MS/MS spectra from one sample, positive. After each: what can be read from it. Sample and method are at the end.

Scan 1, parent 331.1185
[166.057,16]|[165.054,100] [C9H9O3+]|[150.066,5]|[149.060,69] [C9H9O2+]|[121.028,24] [C7H5O2+]|[105.036,5]
Annotation: Likely formula C18H18O6 ([M+H]+, ion C18H19O6+). This scan alone may not settle the call. tR 4.6 min.

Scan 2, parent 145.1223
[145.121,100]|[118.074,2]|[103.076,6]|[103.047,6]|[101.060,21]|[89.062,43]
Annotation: Ion formula C8H17O2+; adduct and structure open. This scan alone may not settle the call. tR 4.6 min.

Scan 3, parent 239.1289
[239.129,6] [precursor]|[164.080,4]|[163.076,100] [C10H11O2+]|[117.092,11] [C6H13O2+]|[105.032,21]
Annotation: Likely formula C13H18O4 ([M+H]+, ion C13H19O4+). Class: Benzene and substituted derivatives. This scan alone may not settle the call. tR 4.6 min.
Chance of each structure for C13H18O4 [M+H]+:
- 1-(2-hydroxypropoxy)propan-2-yl benzoate, CC(O)COCC(C)OC(=O)c1ccccc1 17%
- 1-(1-hydroxypropan-2-yloxy)propan-2-yl benzoate, CC(CO)OCC(C)OC(=O)c1ccccc1 8%
- 2-(2-hydroxypropoxy)propyl benzoate, CC(O)COC(C)COC(=O)c1ccccc1 8%
- 3-(3-hydroxypropoxy)propyl benzoate, O=C(OCCCOCCCO)c1ccccc1 5%
- 2-(1-hydroxypropan-2-yloxy)propyl benzoate, CC(CO)OC(C)COC(=O)c1ccccc1 4%
- none of these 58%

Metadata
Organism: Homo sapiens
Mass spectrometer: maXis
Study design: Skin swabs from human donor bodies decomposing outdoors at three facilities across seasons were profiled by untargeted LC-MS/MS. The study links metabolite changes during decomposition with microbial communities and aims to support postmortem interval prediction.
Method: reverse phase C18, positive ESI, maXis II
Clinical group: deceased
Extract: 80% methanol
Material: skin swab
Treatment: decomposition of donor body outdoors
Data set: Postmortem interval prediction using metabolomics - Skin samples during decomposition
